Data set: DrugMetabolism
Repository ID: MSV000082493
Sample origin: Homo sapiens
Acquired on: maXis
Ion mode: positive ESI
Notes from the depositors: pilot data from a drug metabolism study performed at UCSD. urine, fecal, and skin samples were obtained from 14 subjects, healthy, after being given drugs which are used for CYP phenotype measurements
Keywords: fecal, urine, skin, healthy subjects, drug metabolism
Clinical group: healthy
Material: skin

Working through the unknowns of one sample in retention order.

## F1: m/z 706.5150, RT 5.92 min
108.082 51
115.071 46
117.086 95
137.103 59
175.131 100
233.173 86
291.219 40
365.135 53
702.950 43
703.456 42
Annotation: Low-mass fragments fit 108.082 C7H10N+.

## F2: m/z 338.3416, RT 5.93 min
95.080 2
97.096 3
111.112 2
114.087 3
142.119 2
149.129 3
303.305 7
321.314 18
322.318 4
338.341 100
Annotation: C22H44NO+; most likely C22H43NO as [M+H]+. No structure assigned. A better scan would help confirm this. Estimated probability 0.93.

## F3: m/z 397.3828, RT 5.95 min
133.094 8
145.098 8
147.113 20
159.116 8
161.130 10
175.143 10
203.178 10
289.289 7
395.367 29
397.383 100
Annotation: Main product ions: 203.178 C15H23+, 161.130 C12H17+. Ion formula probably C29H49+.

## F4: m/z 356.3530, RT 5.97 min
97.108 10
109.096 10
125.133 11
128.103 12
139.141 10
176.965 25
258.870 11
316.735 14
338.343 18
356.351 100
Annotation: Ion formula probably C22H46NO2+. A better scan would help confirm this.

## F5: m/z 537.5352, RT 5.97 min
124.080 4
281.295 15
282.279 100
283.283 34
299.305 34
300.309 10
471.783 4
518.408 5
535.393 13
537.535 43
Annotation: Main product ions: 299.305 C18H39N2O+, 282.279 C18H36NO+. [M+H]+ of C34H68N2O2; a weak lead is N-[2-(hexadecanoylamino)ethyl]hexadecanamide, CCCCCCCCCCCCCCCC(=O)NCCNC(=O)CCCCCCCCCCCCCCC or something close to it. Estimated probability 0.64.
Possible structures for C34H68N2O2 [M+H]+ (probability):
  N-[2-(hexadecanoylamino)ethyl]hexadecanamide, CCCCCCCCCCCCCCCC(=O)NCCNC(=O)CCCCCCCCCCCCCCC: 0.64
  something else: 0.36

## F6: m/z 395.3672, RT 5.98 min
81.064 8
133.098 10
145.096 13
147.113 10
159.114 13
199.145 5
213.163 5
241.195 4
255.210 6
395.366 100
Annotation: Ion formula probably C29H47+.

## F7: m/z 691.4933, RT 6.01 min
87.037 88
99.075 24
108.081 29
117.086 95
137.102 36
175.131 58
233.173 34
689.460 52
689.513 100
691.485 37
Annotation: Low-mass fragments fit 108.081 C7H10N+.

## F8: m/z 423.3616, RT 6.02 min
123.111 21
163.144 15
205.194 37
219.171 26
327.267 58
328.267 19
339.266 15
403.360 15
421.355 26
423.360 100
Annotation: Ion formula probably C30H47O+. A better scan would help confirm this.

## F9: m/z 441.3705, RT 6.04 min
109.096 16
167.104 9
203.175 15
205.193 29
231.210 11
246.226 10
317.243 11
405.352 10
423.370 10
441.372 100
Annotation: Main product ions: 405.352 C30H45+, 317.243 C21H33O2+, 231.210 C17H27+, 205.193 C15H25+. Ion formula probably C30H49O2+.

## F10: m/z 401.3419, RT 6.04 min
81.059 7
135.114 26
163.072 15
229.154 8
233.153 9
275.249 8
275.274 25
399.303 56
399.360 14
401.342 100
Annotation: Ion formula probably C27H45O2+. A better scan would help confirm this.

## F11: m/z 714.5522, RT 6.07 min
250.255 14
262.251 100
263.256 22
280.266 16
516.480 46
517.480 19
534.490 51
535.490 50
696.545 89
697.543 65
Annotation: Assigned ions: 534.490 C34H64NO3+, 262.251 C18H32N+. C40H76NO9+; most likely C40H75NO9 as [M+H]+. No structure assigned. Class: Sphingolipids. Estimated probability 0.94.

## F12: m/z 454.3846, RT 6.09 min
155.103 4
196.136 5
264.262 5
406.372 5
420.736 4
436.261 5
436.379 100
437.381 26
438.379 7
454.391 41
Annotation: Ion formula probably C27H52NO4+. A better scan would help confirm this. Estimated probability 0.78.

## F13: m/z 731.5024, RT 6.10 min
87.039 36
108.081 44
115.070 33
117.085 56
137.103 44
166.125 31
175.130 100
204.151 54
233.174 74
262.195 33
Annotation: Ion formula probably C41H73NaO7P+. Another ion of the same compound would help confirm this. Much of the strong signal is not assigned to this ion.

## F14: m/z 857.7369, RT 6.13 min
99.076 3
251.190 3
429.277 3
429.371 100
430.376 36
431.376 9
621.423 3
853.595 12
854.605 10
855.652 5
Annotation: Ion formula probably C58H97O4+. Class: Steroids and steroid derivatives. Estimated probability 0.83.

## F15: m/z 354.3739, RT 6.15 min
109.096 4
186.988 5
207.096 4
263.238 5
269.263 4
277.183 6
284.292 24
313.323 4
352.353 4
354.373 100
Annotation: Ion formula probably C23H48NO+. A better scan would help confirm this.

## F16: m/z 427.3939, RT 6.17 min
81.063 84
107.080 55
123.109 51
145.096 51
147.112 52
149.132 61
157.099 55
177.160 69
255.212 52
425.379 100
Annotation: Peaks explained: 157.099 C12H13+, 149.132 C11H17+. Ion formula probably C30H51O+. Much of the strong signal is not assigned to this ion.

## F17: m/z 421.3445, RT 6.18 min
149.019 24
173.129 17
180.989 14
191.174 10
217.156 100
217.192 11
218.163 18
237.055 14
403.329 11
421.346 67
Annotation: Ion formula probably C30H45O+. A better scan would help confirm this. Estimated probability 0.80.
Possible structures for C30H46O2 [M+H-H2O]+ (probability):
  CC(C)C1C(O)CC2(C)CCC3(C)C(=CCC4C5(C)C=CC(=O)C(C)(C)C5CCC43C)C12: 0.10
  something else: 0.90

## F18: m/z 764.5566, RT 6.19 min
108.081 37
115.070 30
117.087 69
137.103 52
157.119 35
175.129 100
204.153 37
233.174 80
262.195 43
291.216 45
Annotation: Ion formula probably C42H79NNaO9+. Another ion of the same compound would help confirm this. Much of the strong signal is not assigned to this ion.

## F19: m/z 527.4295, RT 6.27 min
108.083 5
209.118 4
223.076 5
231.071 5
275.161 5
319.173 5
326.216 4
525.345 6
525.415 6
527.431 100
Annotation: Ion formula probably C29H60NaO6+. Another ion of the same compound would help confirm this.

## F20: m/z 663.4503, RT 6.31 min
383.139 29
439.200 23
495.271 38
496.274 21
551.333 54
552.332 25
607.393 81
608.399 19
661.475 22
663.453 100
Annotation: Fragments: 607.393 C38H56O4P+, 439.200 C26H32O4P+, 383.139 C22H24O4P+. [M+H]+ of C42H63O4P; a weak lead is Tris(2,4-di-tert-butylphenyl)phosphate, CC(C)(C)c1ccc(OP(=O)(Oc2ccc(C(C)(C)C)cc2C(C)(C)C)Oc2ccc(C(C)(C)C)cc2C(C)(C)C)c(C(C)(C)C)c1 or something close to it. Class: Organic phosphoric acids and derivatives. Estimated probability 0.58.
Possible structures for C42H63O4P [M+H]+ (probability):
  Tris(2,4-di-tert-butylphenyl)phosphate, CC(C)(C)c1ccc(OP(=O)(Oc2ccc(C(C)(C)C)cc2C(C)(C)C)Oc2ccc(C(C)(C)C)cc2C(C)(C)C)c(C(C)(C)C)c1: 0.43
  tris(2,6-ditert-butylphenyl) phosphate, CC(C)(C)c1cccc(C(C)(C)C)c1OP(=O)(Oc1c(C(C)(C)C)cccc1C(C)(C)C)Oc1c(C(C)(C)C)cccc1C(C)(C)C: 0.04
  something else: 0.53

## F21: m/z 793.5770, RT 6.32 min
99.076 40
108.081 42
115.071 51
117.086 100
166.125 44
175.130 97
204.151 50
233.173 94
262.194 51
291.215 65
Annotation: Ion formula probably C44H83NaO8P+. Another ion of the same compound would help confirm this. Much of the strong signal is not assigned to this ion.

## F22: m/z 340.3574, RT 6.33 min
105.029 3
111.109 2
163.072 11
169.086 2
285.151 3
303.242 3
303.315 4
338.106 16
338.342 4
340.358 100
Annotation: Ion formula probably C22H46NO+. A better scan would help confirm this.

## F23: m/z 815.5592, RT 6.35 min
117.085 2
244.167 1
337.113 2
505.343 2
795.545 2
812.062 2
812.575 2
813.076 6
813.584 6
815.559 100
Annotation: Ion formula probably C46H81NaO8P+. Another ion of the same compound would help confirm this.

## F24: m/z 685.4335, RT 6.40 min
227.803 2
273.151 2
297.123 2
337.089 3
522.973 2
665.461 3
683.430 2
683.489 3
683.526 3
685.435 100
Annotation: Ion formula probably C42H63NaO4P+. Another ion of the same compound would help confirm this.

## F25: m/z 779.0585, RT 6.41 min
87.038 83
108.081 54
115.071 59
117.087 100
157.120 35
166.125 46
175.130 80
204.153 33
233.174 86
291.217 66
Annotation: Low-mass fragments fit 108.081 C7H10N+.

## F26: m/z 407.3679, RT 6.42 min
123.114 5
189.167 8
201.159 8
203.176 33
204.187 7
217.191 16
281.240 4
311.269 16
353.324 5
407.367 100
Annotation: Ion formula probably C30H47+. A better scan would help confirm this.

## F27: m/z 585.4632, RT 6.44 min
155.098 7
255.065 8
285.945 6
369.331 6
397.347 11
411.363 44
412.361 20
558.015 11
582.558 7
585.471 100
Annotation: Ion formula probably C32H66NaO7+. Another ion of the same compound would help confirm this.

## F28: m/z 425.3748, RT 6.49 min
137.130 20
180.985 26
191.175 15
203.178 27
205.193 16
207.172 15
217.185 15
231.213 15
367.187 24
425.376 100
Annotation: The ion is C30H49O+. A better scan would help confirm this.

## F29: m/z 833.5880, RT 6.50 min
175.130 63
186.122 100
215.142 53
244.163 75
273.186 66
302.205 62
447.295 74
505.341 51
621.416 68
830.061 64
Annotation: Ion formula probably C48H83NO8P+. The selected precursor is its M+1 isotope peak.

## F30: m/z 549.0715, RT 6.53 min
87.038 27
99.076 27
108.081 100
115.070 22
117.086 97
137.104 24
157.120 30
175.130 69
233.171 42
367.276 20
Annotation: Low-mass fragments fit 108.081 C7H10N+.

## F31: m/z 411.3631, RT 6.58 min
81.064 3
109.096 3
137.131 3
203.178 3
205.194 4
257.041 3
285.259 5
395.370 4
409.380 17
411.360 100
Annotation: Assigned ions: 285.259 C21H33+, 205.194 C15H25+, 203.178 C15H23+, 137.131 C10H17+. Ion formula probably C29H47O+. Possibly formed in the source.

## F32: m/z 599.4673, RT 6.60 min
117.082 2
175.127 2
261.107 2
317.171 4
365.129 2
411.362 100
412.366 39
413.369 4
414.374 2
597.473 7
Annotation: Main product ions: 411.362 C29H47O+, 317.171 C19H25O4+. C38H63O5+; most likely C38H62O5 as [M+H]+. No structure assigned. Estimated probability 0.72.
Possible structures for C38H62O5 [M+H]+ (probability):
  CCC(CCC(C)C1CCC2C3C(=O)C=C4CC(OC(=O)CCCCCCCC(=O)O)CCC4(C)C3CCC12C)C(C)C (in silico): 0.15
  something else: 0.85

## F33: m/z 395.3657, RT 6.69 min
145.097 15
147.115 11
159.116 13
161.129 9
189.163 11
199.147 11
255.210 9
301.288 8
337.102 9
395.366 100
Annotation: Fragments: 301.288 C22H37+, 255.210 C19H27+, 199.147 C15H19+, 189.163 C14H21+, 159.116 C12H15+, 147.115 C11H15+. Ion formula probably C29H47+.

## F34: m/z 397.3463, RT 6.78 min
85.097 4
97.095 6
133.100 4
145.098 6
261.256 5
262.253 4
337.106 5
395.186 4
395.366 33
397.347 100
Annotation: Ion formula probably C28H45O+. A better scan would help confirm this.
